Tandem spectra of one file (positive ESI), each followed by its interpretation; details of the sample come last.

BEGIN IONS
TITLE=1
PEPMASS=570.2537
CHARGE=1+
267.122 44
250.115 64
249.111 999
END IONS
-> C27H40NO12+; most likely C27H36O12 as [M+NH4]+. No structure assigned. Likely class: Lignan glycosides. Confidence 1.00. Elutes at 3.2 min.
Peak formulas, by exact mass: m/z 267.122 C14H19O5+; m/z 249.111 C14H17O4+
Possible structures for C27H36O12 [M+NH4]+ (probability): Lyoniside, COc1cc(C2c3c(cc(OC)c(O)c3OC)CC(CO)C2COC2OCC(O)C(O)C2O)cc(OC)c1O: 30%; none of these: 70%

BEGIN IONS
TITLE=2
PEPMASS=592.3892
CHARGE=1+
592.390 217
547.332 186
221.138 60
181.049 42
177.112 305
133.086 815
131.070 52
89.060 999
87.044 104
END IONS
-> C26H58NO13+; most likely C26H54O13 as [M+NH4]+. No structure assigned. Likely class: Organooxygen compounds. Confidence 0.77. Elutes at 3.2 min.
Peak formulas, by exact mass: m/z 592.390 precursor; m/z 547.332 C24H51O13+ (loss of C2H7N); m/z 221.138 C10H21O5+; m/z 181.049 C9H9O4+; m/z 177.112 C8H17O4+; m/z 133.086 C6H13O3+; m/z 131.070 C6H11O3+; m/z 89.060 C4H9O2+; m/z 87.044 C4H7O2+
Possible structures for C26H54O13 [M+NH4]+ (probability): CCOCCOCCOCCOCCOCCOCCOCCOCCOCCOCCOCCOCCO: 43%; OCCOCCOCCOCCOCCOCCCCOCCOCCOCCOCCOCCOCCO: 5%; none of these: 52%

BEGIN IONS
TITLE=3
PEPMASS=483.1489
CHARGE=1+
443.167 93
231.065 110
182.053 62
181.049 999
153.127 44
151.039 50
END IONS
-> Tentatively COc1cc(OC2OC(COC(=O)c3cc(OC)c(O)c(OC)c3)C(O)C(O)C2O)ccc1O or a related isomer (C22H26O12, [M+H]+). Likely class: Tannins. Confidence 0.51. Elutes at 3.2 min.
Peak formulas, by exact mass: m/z 231.065 C13H11O4+; m/z 181.049 C9H9O4+; m/z 153.127 C10H17O+; m/z 151.039 C8H7O3+
Possible structures for C22H26O12 [M+H]+ (probability): COc1cc(OC2OC(COC(=O)c3cc(OC)c(O)c(OC)c3)C(O)C(O)C2O)ccc1O: 16%; 4-Hydroxy-2-methoxyphenol 1-O-(6-O-syringoyl)glucoside, COc1cc(O)ccc1OC1OC(COC(=O)c2cc(OC)c(O)c(OC)c2)C(O)C(O)C1O: 4%; none of these: 80%

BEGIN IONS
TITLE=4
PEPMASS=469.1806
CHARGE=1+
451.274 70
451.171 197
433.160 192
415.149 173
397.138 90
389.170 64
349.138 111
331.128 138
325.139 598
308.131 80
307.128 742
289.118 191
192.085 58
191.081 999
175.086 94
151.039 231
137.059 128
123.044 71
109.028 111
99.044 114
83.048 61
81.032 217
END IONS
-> Ion formula probably C21H29N2O10+. This scan alone may not settle the call. Confidence 0.82. Elutes at 3.2 min.
Peak formulas, by exact mass: m/z 451.171 C21H27N2O9+ (loss of H2O); m/z 433.160 C21H25N2O8+ (loss of 2 H2O); m/z 415.149 C21H23N2O7+ (loss of 3 H2O); m/z 397.138 C21H21N2O6+ (loss of H8O4); m/z 389.170 C20H25N2O6+ (loss of CH4O4); m/z 349.138 C17H21N2O6+ (loss of C4H8O4); m/z 331.128 C17H19N2O5+ (loss of C4H10O5); m/z 325.139 C15H21N2O6+ (loss of C6H8O4); m/z 307.128 C15H19N2O5+ (loss of C6H10O5); m/z 289.118 C15H17N2O4+ (loss of C6H12O6); m/z 191.081 C10H11N2O2+; m/z 175.086 C10H11N2O+; m/z 151.039 C8H7O3+; m/z 137.059 C8H9O2+; m/z 123.044 C7H7O2+; m/z 109.028 C6H5O2+; m/z 99.044 C5H7O2+; m/z 83.048 C5H7O+; m/z 81.032 C5H5O+

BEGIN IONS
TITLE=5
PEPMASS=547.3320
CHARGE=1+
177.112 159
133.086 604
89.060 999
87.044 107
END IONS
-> Likely dodecaethylene glycol, OCCOCCOCCOCCOCCOCCOCCOCCOCCOCCOCCOCCO (C24H50O13, [M+H]+). Likely class: Organooxygen compounds. Confidence 0.84. Elutes at 3.2 min.
Peak formulas, by exact mass: m/z 177.112 C8H17O4+ (*CCOCCOCCOCCO); m/z 133.086 C6H13O3+ (*CCOCCOCCO); m/z 89.060 C4H9O2+ (*CCOCCO); m/z 87.044 C4H7O2+
Possible structures for C24H50O13 [M+H]+ (probability): dodecaethylene glycol, OCCOCCOCCOCCOCCOCCOCCOCCOCCOCCOCCOCCO: 84%; none of these: 16%

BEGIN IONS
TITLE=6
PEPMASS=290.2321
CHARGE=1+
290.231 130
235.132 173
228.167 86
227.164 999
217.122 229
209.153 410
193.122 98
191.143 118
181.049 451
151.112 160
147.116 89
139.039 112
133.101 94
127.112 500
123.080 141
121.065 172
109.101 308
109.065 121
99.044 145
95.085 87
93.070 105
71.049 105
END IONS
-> C15H32NO4+; most likely C15H28O4 as [M+NH4]+. No structure assigned. Confidence 0.82. Elutes at 3.2 min.
Peak formulas, by exact mass: m/z 290.231 precursor; m/z 227.164 C13H23O3+ (loss of C2H9NO); m/z 209.153 C13H21O2+ (loss of C2H11NO2); m/z 191.143 C13H19O+ (loss of C2H13NO3); m/z 151.112 C10H15O+ (loss of C5H17NO3); m/z 147.116 C11H15+ (loss of C4H17NO4); m/z 133.101 C10H13+ (loss of C5H19NO4); m/z 127.112 C8H15O+ (loss of C7H17NO3); m/z 123.080 C8H11O+ (loss of C7H21NO3); m/z 121.065 C8H9O+ (loss of C7H23NO3); m/z 109.101 C8H13+ (loss of C7H19NO4); m/z 109.065 C7H9O+ (loss of C8H23NO3); m/z 99.044 C5H7O2+ (loss of C10H25NO2); m/z 95.085 C7H11+ (loss of C8H21NO4); m/z 93.070 C7H9+ (loss of C8H23NO4); m/z 71.049 C4H7O+

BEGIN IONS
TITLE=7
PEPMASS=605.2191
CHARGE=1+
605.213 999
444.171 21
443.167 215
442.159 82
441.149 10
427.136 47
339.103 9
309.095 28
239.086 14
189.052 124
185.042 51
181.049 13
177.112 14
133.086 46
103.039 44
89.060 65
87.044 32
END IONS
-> Losses from the precursor: C6H10O5 to 443.167. Low-mass fragments fit 133.086 C6H13O3+, 103.039 C4H7O3+, 89.060 C4H9O2+, 87.044 C4H7O2+. Often a marker: 133.086 (polyethylene glycol unit), 89.060 (polyethylene glycol unit); isomers are possible. No confident formula. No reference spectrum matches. Elutes at 3.2 min.

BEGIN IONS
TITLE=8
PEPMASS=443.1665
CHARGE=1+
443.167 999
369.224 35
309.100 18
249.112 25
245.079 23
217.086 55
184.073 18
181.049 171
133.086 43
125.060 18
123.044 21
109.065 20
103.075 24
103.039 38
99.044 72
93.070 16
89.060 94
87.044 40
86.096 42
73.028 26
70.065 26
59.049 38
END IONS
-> Low-mass fragments fit 133.086 C6H13O3+, 125.060 C7H9O2+, 123.044 C7H7O2+, 109.065 C7H9O+, 103.075 C5H11O2+, 103.039 C4H7O3+, 99.044 C5H7O2+, 93.070 C7H9+, 89.060 C4H9O2+, 87.044 C4H7O2+, 86.096 C5H12N+, 73.028 C3H5O2+, 70.065 C4H8N+, 59.049 C3H7O+. Often a marker: 133.086 (polyethylene glycol unit), 89.060 (polyethylene glycol unit), 70.065 (proline immonium); isomers are possible. No confident formula. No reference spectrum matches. Elutes at 3.2 min.

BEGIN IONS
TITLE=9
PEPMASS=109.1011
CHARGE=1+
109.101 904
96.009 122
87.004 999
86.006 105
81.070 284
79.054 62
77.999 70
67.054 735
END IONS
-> Ion formula C8H13+; adduct and structure open. Elutes at 3.3 min.

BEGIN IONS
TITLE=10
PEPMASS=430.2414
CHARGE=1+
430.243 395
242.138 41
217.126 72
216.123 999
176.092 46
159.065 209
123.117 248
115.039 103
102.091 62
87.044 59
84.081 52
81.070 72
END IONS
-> Likely COC(=O)CCC(=O)OCCN1C(C)(C)CC(OC(=O)CCC(=O)OC)CC1(C)C (C21H35NO8, [M+H]+). Likely class: Carboxylic acids and derivatives. Confidence 0.78. Elutes at 3.3 min.
Peak formulas, by exact mass: m/z 430.243 precursor; m/z 242.138 C12H20NO4+ (loss of C9H16O4); m/z 216.123 C10H18NO4+; m/z 176.092 C7H14NO4+; m/z 159.065 C7H11O4+ (*CCOC(=O)CCC(=O)OC); m/z 123.117 C9H15+; m/z 115.039 C5H7O3+ (*C(=O)CCC(=O)OC); m/z 102.091 C5H12NO+; m/z 87.044 C4H7O2+ (*CCC(=O)OC); m/z 84.081 C5H10N+ tetrahydropyridinium (piperidine type); m/z 81.070 C6H9+
Possible structures for C21H35NO8 [M+H]+ (probability): COC(=O)CCC(=O)OCCN1C(C)(C)CC(OC(=O)CCC(=O)OC)CC1(C)C: 78%; none of these: 22%

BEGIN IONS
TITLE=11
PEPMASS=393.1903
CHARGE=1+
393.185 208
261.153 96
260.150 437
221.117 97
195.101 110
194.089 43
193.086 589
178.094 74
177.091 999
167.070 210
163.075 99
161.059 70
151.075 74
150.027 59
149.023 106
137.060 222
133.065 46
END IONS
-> C21H29O7+; most likely C21H28O7 as [M+H]+. No structure assigned. Confidence 0.73. Elutes at 3.3 min.
Peak formulas, by exact mass: m/z 221.117 C13H17O3+ (loss of C8H12O4); m/z 195.101 C11H15O3+ (loss of C10H14O4); m/z 193.086 C11H13O3+; m/z 177.091 C11H13O2+; m/z 167.070 C9H11O3+; m/z 163.075 C10H11O2+; m/z 161.059 C10H9O2+; m/z 151.075 C9H11O2+; m/z 149.023 C8H5O3+; m/z 137.060 C8H9O2+; m/z 133.065 C9H9O+

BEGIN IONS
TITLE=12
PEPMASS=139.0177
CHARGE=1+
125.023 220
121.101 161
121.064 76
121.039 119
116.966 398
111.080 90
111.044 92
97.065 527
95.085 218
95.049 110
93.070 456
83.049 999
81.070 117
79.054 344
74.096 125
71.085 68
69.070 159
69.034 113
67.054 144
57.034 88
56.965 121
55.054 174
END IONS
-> Low-mass fragments fit 57.034 C3H5O+, 55.054 C4H7+. No confident formula. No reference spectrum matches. Elutes at 3.3 min.

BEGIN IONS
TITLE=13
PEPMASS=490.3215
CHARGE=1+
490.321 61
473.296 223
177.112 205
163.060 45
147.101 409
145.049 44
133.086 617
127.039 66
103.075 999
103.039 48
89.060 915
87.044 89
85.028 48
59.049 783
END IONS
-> Likely COCCOCCOCCOCCOCCOCCOCCOCCOCCOCCO (C21H44O11, [M+NH4]+). Likely class: Organooxygen compounds. Confidence 0.72. Elutes at 3.3 min.
Peak formulas, by exact mass: m/z 490.321 precursor; m/z 473.296 C21H45O11+ (loss of NH3); m/z 177.112 C8H17O4+; m/z 163.060 C6H11O5+; m/z 147.101 C7H15O3+ (*CCOCCOCCOC); m/z 145.049 C6H9O4+; m/z 133.086 C6H13O3+; m/z 127.039 C6H7O3+; m/z 103.075 C5H11O2+ (*CCOCCOC); m/z 103.039 C4H7O3+; m/z 89.060 C4H9O2+; m/z 87.044 C4H7O2+; m/z 85.028 C4H5O2+; m/z 59.049 C3H7O+
Possible structures for C21H44O11 [M+NH4]+ (probability): COCCOCCOCCOCCOCCOCCOCCOCCOCCOCCO: 72%; none of these: 28%

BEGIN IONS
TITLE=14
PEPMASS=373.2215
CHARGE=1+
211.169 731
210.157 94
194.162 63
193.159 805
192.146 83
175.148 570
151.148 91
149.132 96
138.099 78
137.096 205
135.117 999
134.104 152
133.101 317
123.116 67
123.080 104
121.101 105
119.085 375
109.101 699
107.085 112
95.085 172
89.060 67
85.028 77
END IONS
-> C19H33O7+; most likely C19H32O7 as [M+H]+. No structure assigned. Likely class: Fatty Acyls. Confidence 0.98. Elutes at 3.4 min.
Peak formulas, by exact mass: m/z 211.169 C13H23O2+ (loss of C6H10O5); m/z 193.159 C13H21O+ (loss of C6H12O6); m/z 175.148 C13H19+ (loss of C6H14O7); m/z 151.148 C11H19+; m/z 149.132 C11H17+; m/z 137.096 C9H13O+; m/z 135.117 C10H15+; m/z 133.101 C10H13+; m/z 123.116 C9H15+; m/z 123.080 C8H11O+; m/z 121.101 C9H13+; m/z 119.085 C9H11+; m/z 109.101 C8H13+; m/z 107.085 C8H11+; m/z 95.085 C7H11+; m/z 89.060 C4H9O2+; m/z 85.028 C4H5O2+
Possible structures for C19H32O7 [M+H]+ (probability): CC1=CC(=O)CC(C)(C)C1CCC(C)OC1OC(CO)C(O)C(O)C1O: 12%; none of these: 88%

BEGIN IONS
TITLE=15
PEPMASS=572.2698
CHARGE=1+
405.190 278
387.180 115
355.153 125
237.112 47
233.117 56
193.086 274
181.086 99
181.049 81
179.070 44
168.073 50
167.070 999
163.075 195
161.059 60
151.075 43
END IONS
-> Tentatively Ssioriside, COc1cc(CC(CO)C(COC2OCC(O)C(O)C2O)Cc2cc(OC)c(O)c(OC)c2)cc(OC)c1O or a related isomer (C27H38O12, [M+NH4]+). Confidence 0.69. Elutes at 3.4 min.
Peak formulas, by exact mass: m/z 405.190 C22H29O7+ (loss of C5H13NO5); m/z 237.112 C13H17O4+; m/z 233.117 C14H17O3+; m/z 193.086 C11H13O3+; m/z 181.086 C10H13O3+; m/z 181.049 C9H9O4+; m/z 179.070 C10H11O3+; m/z 167.070 C9H11O3+; m/z 163.075 C10H11O2+; m/z 161.059 C10H9O2+; m/z 151.075 C9H11O2+
Possible structures for C27H38O12 [M+NH4]+ (probability): Ssioriside, COc1cc(CC(CO)C(COC2OCC(O)C(O)C2O)Cc2cc(OC)c(O)c(OC)c2)cc(OC)c1O: 69%; none of these: 31%

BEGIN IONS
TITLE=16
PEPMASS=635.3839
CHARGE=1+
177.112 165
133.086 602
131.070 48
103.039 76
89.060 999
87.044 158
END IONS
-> Likely HO-PEG14-OH, OCCOCCOCCOCCOCCOCCOCCOCCOCCOCCOCCOCCOCCOCCO (C28H58O15, [M+H]+). Confidence 0.83. Elutes at 3.4 min.
Peak formulas, by exact mass: m/z 177.112 C8H17O4+ (*CCOCCOCCOCCO); m/z 133.086 C6H13O3+ (*CCOCCOCCO); m/z 131.070 C6H11O3+; m/z 103.039 C4H7O3+; m/z 89.060 C4H9O2+ (*CCOCCO); m/z 87.044 C4H7O2+
Possible structures for C28H58O15 [M+H]+ (probability): HO-PEG14-OH, OCCOCCOCCOCCOCCOCCOCCOCCOCCOCCOCCOCCOCCOCCO: 83%; none of these: 17%

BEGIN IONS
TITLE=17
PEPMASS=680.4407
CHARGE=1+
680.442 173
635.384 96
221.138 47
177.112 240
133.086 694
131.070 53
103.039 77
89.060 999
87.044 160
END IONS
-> C30H66NO15+; most likely C30H62O15 as [M+NH4]+. No structure assigned. Likely class: Organooxygen compounds. Confidence 0.87. Elutes at 3.4 min.
Peak formulas, by exact mass: m/z 680.442 precursor; m/z 635.384 C28H59O15+ (loss of C2H7N); m/z 221.138 C10H21O5+; m/z 177.112 C8H17O4+; m/z 133.086 C6H13O3+; m/z 131.070 C6H11O3+; m/z 103.039 C4H7O3+; m/z 89.060 C4H9O2+; m/z 87.044 C4H7O2+
Possible structures for C30H62O15 [M+NH4]+ (probability): CCOCCOCCOCCOCCOCCOCCOCCOCCOCCOCCOCCOCCOCCOCCO: 43%; OCCOCCOCCOCCOCCOCCOCCCCOCCOCCOCCOCCOCCOCCOCCO: 17%; none of these: 40%

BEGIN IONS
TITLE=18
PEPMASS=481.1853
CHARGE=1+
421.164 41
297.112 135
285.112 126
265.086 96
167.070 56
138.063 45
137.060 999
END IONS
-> C27H29O8+; most likely C27H28O8 as [M+H]+. No structure assigned. Confidence 0.78. Elutes at 3.4 min.
Peak formulas, by exact mass: m/z 421.164 C25H25O6+ (loss of C2H4O2); m/z 297.112 C18H17O4+ (loss of C9H12O4); m/z 285.112 C17H17O4+ (loss of C10H12O4); m/z 265.086 C17H13O3+; m/z 167.070 C9H11O3+; m/z 137.060 C8H9O2+

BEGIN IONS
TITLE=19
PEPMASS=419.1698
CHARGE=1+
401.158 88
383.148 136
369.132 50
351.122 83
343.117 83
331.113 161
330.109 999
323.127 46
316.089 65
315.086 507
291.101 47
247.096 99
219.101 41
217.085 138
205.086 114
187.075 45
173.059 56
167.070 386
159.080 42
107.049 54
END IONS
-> Likely syringaresinol, COc1cc(C2OCC3C(c4cc(OC)c(O)c(OC)c4)OCC23)cc(OC)c1O or a close isomer (C22H26O8, [M+H]+). Confidence 0.80. Elutes at 3.4 min.
Peak formulas, by exact mass: m/z 401.158 C22H25O7+ (loss of H2O); m/z 383.148 C22H23O6+ (loss of 2 H2O); m/z 369.132 C21H21O6+ (loss of CH6O2); m/z 351.122 C21H19O5+ (loss of CH8O3); m/z 343.117 C19H19O6+ (loss of C3H8O2); m/z 330.109 C18H18O6+•; m/z 323.127 C20H19O4+ (loss of C2H8O4); m/z 315.086 C17H15O6+ (loss of C5H12O2); m/z 291.101 C19H15O3+ (loss of C3H12O5); m/z 247.096 C14H15O4+ (loss of C8H12O4); m/z 219.101 C13H15O3+; m/z 217.085 C13H13O3+; m/z 205.086 C12H13O3+; m/z 187.075 C12H11O2+; m/z 173.059 C11H9O2+; m/z 167.070 C9H11O3+; m/z 159.080 C11H11O+; m/z 107.049 C7H7O+
Possible structures for C22H26O8 [M+H]+ (probability): syringaresinol, COc1cc(C2OCC3C(c4cc(OC)c(O)c(OC)c4)OCC23)cc(OC)c1O: 43%; none of these: 57%

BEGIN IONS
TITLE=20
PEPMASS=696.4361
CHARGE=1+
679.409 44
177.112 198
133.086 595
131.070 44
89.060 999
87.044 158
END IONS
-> Likely HO-PEG15-OH, OCCOCCOCCOCCOCCOCCOCCOCCOCCOCCOCCOCCOCCOCCOCCO (C30H62O16, [M+NH4]+). Likely class: Organooxygen compounds. Confidence 0.89. Elutes at 3.5 min.
Peak formulas, by exact mass: m/z 679.409 C30H63O16+ (loss of NH3); m/z 177.112 C8H17O4+ (*CCOCCOCCOCCO); m/z 133.086 C6H13O3+ (*CCOCCOCCO); m/z 131.070 C6H11O3+; m/z 89.060 C4H9O2+ (*CCOCCO); m/z 87.044 C4H7O2+
Possible structures for C30H62O16 [M+NH4]+ (probability): HO-PEG15-OH, OCCOCCOCCOCCOCCOCCOCCOCCOCCOCCOCCOCCOCCOCCOCCO: 89%; none of these: 11%

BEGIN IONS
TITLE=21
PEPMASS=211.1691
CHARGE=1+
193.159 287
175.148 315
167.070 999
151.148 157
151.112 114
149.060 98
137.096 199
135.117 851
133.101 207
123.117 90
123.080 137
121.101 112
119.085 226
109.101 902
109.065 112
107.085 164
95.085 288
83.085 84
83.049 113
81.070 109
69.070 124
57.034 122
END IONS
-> C13H23O2+; most likely C13H22O2 as [M+H]+. No structure assigned. Confidence 0.82. Elutes at 3.5 min.
Peak formulas, by exact mass: m/z 193.159 C13H21O+ (loss of H2O); m/z 175.148 C13H19+ (loss of 2 H2O); m/z 151.148 C11H19+ (loss of C2H4O2); m/z 151.112 C10H15O+ (loss of C3H8O); m/z 137.096 C9H13O+ (loss of C4H10O); m/z 135.117 C10H15+ (loss of C3H8O2); m/z 133.101 C10H13+ (loss of C3H10O2); m/z 123.117 C9H15+ (loss of C4H8O2); m/z 123.080 C8H11O+ (loss of C5H12O); m/z 121.101 C9H13+ (loss of C4H10O2); m/z 109.101 C8H13+ (loss of C5H10O2); m/z 109.065 C7H9O+ (loss of C6H14O); m/z 107.085 C8H11+ (loss of C5H12O2); m/z 95.085 C7H11+ (loss of C6H12O2); m/z 83.085 C6H11+ (loss of C7H12O2); m/z 83.049 C5H7O+ (loss of C8H16O); m/z 81.070 C6H9+ (loss of C7H14O2); m/z 69.070 C5H9+ (loss of C8H14O2); m/z 57.034 C3H5O+ (loss of C10H18O)

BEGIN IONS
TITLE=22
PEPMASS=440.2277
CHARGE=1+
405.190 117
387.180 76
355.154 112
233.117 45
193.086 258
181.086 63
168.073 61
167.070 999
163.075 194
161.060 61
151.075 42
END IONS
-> Tentatively 5,5'-Dimethoxysecoisolariciresinol, COc1cc(CC(CO)C(CO)Cc2cc(OC)c(O)c(OC)c2)cc(OC)c1O (C22H30O8, [M+NH4]+). Confidence 0.54. Elutes at 3.5 min.
Peak formulas, by exact mass: m/z 405.190 C22H29O7+ (loss of H2O + NH3); m/z 387.180 C22H27O6+ (loss of 2 H2O + NH3); m/z 355.154 C21H23O5+ (loss of CH11NO3); m/z 233.117 C14H17O3+; m/z 193.086 C11H13O3+; m/z 181.086 C10H13O3+; m/z 167.070 C9H11O3+; m/z 163.075 C10H11O2+; m/z 161.060 C10H9O2+; m/z 151.075 C9H11O2+
Possible structures for C22H30O8 [M+NH4]+ (probability): 5,5'-Dimethoxysecoisolariciresinol, COc1cc(CC(CO)C(CO)Cc2cc(OC)c(O)c(OC)c2)cc(OC)c1O: 54%; none of these: 46%

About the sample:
Source given for the study: built environment
MS platform: Q Exactive
Sample metadata: material: wood surface swab; setting: office building; extract: 50% ethanol; method: C18 positive ESI Q Exactive Plus; surface location: couch_Rarmrest
Dataset: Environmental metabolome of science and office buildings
